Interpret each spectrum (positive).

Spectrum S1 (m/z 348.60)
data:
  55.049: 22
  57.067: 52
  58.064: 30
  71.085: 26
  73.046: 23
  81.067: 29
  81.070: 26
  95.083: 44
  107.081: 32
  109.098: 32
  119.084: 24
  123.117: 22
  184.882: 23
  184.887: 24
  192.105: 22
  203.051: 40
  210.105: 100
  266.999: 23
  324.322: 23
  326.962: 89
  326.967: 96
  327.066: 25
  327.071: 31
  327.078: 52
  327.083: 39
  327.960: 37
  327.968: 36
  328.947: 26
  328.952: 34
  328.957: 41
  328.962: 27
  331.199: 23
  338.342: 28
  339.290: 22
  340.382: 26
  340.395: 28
Low-mass fragments fit 123.117 C9H15+, 107.081 C3H11N2O2+, 81.070 C6H9+. Formula: undetermined. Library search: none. Retention 26.8 min.

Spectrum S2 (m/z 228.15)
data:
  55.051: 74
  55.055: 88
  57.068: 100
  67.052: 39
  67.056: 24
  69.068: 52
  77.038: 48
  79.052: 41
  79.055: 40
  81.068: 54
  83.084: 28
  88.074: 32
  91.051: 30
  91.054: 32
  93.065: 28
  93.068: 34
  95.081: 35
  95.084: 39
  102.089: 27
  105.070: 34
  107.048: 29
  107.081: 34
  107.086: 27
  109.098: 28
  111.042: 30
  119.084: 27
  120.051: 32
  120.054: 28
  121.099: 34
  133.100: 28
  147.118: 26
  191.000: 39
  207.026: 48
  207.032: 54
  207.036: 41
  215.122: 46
Low-mass fragments fit 107.086 C8H11+, 107.081 C3H11N2O2+, 105.070 C8H9+, 91.054 C7H7+, 77.038 C6H5+, 55.055 C4H7+. Possible markers: 91.054 (benzyl or tropylium). Formula: undetermined. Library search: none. Retention 26.8 min.

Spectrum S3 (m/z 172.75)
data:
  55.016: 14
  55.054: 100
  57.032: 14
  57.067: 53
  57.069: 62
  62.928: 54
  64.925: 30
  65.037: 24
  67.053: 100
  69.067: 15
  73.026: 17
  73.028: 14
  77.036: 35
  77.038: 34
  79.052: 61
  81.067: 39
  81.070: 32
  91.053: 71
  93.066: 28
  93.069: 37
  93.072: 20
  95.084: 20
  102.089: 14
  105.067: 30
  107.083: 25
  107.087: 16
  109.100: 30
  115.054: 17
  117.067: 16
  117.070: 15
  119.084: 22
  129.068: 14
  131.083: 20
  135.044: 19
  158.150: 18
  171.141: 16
Formula: undetermined. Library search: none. Retention 26.8 min.

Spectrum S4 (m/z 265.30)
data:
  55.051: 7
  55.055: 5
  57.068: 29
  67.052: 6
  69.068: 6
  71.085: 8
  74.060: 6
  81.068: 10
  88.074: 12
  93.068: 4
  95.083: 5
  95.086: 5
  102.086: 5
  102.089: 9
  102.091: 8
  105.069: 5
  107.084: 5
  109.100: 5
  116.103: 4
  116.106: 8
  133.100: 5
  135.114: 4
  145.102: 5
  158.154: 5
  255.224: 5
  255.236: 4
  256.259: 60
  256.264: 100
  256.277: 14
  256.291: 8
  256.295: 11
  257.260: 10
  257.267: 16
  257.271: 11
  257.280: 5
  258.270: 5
Formula: undetermined. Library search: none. Retention 26.8 min.

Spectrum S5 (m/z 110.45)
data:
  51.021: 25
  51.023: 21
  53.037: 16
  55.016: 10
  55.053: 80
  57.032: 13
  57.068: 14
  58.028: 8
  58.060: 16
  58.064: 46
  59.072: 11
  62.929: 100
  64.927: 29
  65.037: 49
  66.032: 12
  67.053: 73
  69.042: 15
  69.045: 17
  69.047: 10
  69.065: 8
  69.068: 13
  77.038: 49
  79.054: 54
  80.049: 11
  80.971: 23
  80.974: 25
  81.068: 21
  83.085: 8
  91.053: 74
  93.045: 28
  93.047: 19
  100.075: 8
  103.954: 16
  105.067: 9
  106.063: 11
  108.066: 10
Formula: undetermined. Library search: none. Retention 26.8 min.

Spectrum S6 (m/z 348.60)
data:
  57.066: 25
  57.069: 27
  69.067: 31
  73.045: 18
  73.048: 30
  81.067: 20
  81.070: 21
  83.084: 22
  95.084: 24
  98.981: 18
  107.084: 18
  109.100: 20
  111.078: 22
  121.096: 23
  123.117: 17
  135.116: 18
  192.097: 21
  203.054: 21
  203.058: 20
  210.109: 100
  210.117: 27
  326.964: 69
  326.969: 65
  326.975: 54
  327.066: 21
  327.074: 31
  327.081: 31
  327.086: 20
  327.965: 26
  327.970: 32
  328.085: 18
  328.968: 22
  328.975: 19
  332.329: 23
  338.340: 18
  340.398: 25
Low-mass fragments fit 123.117 C9H15+, 81.070 C6H9+, 57.069 C4H9+. Formula: undetermined. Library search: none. Retention 26.8 min.

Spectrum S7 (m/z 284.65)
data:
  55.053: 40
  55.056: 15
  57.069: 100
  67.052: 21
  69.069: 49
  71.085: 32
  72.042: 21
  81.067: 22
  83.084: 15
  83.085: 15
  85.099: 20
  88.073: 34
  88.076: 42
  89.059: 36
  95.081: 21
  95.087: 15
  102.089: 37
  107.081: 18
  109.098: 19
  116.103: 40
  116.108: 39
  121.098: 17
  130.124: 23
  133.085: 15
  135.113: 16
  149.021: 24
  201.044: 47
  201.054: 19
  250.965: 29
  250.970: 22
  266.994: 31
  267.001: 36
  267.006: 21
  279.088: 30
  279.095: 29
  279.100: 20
Low-mass fragments fit 83.085 C6H11+, 69.069 C5H9+, 57.069 C4H9+. Formula: undetermined. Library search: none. Retention 26.8 min.

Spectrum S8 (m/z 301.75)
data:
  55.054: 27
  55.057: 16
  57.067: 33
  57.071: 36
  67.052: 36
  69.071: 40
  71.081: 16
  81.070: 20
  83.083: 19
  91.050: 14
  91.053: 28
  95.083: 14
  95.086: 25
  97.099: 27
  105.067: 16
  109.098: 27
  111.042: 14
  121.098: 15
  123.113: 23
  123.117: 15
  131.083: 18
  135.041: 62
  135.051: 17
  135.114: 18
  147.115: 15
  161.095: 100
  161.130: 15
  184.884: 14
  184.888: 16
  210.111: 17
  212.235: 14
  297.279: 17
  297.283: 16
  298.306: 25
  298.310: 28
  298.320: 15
Low-mass fragments fit 95.086 C7H11+, 81.070 C6H9+. Formula: undetermined. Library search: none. Retention 26.8 min.

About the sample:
Organism listed for the study: Water
Sample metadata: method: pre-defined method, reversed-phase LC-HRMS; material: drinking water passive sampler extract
Tags: Network
Repository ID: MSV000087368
